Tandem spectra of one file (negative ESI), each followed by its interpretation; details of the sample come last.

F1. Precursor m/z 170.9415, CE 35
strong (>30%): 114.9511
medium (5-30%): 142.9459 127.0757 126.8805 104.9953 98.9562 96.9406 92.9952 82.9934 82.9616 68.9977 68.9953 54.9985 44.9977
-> Likely inorganic or metal-containing ion. RT 6.9 min.

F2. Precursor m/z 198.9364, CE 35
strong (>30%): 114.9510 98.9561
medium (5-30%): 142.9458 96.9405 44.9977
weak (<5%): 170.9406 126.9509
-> Likely inorganic or metal-containing ion. RT 6.9 min.

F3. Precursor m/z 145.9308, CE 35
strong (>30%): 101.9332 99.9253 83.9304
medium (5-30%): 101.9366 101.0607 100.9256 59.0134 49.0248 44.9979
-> Likely inorganic or metal-containing ion. RT 6.9 min.

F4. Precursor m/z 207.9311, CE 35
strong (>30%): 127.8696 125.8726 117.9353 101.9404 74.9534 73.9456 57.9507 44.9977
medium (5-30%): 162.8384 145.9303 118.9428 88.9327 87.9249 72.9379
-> Likely inorganic or metal-containing ion. RT 6.9 min.

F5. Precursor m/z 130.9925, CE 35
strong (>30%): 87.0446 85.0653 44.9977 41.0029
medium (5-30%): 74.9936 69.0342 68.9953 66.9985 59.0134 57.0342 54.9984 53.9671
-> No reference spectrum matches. Formula: undetermined. RT 6.9 min.

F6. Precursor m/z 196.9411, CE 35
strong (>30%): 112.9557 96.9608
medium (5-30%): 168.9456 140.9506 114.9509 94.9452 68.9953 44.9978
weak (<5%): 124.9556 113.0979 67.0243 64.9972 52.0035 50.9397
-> Likely inorganic or metal-containing ion. RT 6.9 min.

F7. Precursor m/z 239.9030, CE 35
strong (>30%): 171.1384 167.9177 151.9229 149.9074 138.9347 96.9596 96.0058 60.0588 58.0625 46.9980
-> Best ion formula, uncertain: C6HCl3NO3-. This scan alone may not settle the call. Some main peaks are unassigned, so the spectrum may be mixed. RT 6.9 min.

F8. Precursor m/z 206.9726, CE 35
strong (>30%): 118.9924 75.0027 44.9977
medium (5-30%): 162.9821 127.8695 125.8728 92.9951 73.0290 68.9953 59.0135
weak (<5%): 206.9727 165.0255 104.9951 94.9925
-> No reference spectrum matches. Formula: undetermined. Mass differences fit CO2 to 162.9821. RT 6.9 min.

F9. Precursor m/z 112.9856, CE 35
strong (>30%): 68.9953 [CF3- loss of CO2] 44.9978
-> Likely Trifluoroacetic acid, O=C(O)C(F)(F)F (C2HF3O2, [M-H]-). Likely class: Carboxylic acids and derivatives. RT 6.9 min.
Candidates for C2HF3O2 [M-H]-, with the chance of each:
- Trifluoroacetic acid, O=C(O)C(F)(F)F: 0.81
- none of these: 0.19

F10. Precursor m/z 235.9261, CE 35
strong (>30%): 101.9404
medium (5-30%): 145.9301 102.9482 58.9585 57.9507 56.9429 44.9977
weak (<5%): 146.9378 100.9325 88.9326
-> Likely inorganic or metal-containing ion. RT 6.9 min.

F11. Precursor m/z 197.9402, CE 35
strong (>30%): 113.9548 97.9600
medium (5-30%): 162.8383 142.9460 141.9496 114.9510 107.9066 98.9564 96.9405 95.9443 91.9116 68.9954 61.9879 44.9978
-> Likely inorganic or metal-containing ion. RT 6.9 min.

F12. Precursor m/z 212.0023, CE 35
strong (>30%): 132.0448 [C8H6NO- loss of SO3] 79.9569
medium (5-30%): 212.0014 [C8H6NO4S- (precursor)] 131.0370 104.0500 [C7H6N-] 80.9647 [HO3S-]
-> [M-H]- of C8H7NO4S; best candidate, uncertain: Indoxyl sulfate, O=S(=O)(O)Oc1c[nH]c2ccccc12. Likely class: Organic sulfuric acids and derivatives. This scan alone may not settle the call. RT 6.9 min.
Candidates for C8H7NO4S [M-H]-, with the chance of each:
- Indoxyl sulfate, O=S(=O)(O)Oc1c[nH]c2ccccc12: 0.61
- none of these: 0.39

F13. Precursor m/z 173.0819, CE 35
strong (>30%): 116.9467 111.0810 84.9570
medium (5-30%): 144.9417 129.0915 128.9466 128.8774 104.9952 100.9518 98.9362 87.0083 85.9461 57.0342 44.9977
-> Likely formula C8H14O4 ([M-H]-, ion C8H13O4-). Some main peaks are unassigned, so the spectrum may be mixed. The spectrum may be mixed. RT 6.9 min.

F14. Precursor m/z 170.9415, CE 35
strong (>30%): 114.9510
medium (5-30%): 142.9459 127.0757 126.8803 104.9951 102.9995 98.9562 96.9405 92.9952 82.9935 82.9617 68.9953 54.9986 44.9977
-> Likely inorganic or metal-containing ion. This scan alone may not settle the call. The spectrum may be mixed. RT 7.0 min.

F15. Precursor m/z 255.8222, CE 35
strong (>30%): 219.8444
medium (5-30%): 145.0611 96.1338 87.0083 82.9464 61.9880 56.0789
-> Likely inorganic or metal-containing ion. This scan alone may not settle the call. RT 7.0 min.

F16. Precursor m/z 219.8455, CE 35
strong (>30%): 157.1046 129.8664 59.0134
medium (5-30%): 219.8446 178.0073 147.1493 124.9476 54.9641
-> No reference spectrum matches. Formula: undetermined. RT 7.0 min.

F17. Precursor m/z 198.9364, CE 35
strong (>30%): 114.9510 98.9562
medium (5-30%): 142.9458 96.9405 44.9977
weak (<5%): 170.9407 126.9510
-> Likely inorganic or metal-containing ion. RT 7.0 min.

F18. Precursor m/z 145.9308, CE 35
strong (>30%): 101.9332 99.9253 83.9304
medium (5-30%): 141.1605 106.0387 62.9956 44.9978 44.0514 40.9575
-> Likely inorganic or metal-containing ion. RT 7.0 min.

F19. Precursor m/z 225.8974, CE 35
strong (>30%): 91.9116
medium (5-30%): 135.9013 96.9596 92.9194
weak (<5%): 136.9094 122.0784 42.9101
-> Likely inorganic or metal-containing ion. RT 7.0 min.

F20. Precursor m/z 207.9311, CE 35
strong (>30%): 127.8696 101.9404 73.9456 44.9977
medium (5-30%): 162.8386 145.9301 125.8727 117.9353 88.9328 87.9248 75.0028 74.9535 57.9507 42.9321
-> Likely inorganic or metal-containing ion. RT 7.0 min.

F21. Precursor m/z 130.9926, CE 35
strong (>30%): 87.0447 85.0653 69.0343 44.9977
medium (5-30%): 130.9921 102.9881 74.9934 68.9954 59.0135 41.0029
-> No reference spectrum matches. Formula: undetermined. RT 7.0 min.

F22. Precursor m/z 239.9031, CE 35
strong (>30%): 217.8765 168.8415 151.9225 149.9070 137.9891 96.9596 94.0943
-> Likely inorganic or metal-containing ion. RT 7.0 min.

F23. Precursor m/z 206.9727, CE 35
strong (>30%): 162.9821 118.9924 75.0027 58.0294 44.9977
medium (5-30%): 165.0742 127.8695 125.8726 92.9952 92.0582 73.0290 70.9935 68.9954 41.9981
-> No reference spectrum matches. Formula: undetermined. Mass differences fit CO2 to 162.9821. RT 7.0 min.

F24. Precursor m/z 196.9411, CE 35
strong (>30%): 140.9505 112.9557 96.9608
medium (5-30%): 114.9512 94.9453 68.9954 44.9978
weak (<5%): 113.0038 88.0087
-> Likely inorganic or metal-containing ion. RT 7.0 min.

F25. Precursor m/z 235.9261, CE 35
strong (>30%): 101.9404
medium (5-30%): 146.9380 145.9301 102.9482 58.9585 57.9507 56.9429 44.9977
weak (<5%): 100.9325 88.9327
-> Likely inorganic or metal-containing ion. RT 7.0 min.

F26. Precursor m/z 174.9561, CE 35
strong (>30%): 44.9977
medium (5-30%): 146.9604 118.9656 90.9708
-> Likely inorganic or metal-containing ion. RT 7.0 min.

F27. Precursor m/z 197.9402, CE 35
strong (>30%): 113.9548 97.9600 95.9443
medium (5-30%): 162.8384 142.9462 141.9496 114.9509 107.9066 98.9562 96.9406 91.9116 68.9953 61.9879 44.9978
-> Likely inorganic or metal-containing ion. RT 7.0 min.

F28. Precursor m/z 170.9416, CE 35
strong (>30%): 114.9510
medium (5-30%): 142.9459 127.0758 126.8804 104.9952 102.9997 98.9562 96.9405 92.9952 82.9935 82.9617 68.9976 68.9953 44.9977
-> Likely inorganic or metal-containing ion. This scan alone may not settle the call. The spectrum may be mixed. RT 7.0 min.

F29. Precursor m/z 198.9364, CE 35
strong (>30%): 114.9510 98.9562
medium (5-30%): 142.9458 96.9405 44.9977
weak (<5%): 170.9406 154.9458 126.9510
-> Likely inorganic or metal-containing ion. RT 7.0 min.

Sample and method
Sample origin: Homo sapiens
MS platform: Thermo Orbitrap Fusion Lumos Tribrid
Clinical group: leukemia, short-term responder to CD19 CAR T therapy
Treatment: CD19 CAR T cell therapy
Material: bone marrow serum
Method: reversed-phase negative
Time: day 28 after CAR T infusion
Sample: outcome: Short term responders
Study: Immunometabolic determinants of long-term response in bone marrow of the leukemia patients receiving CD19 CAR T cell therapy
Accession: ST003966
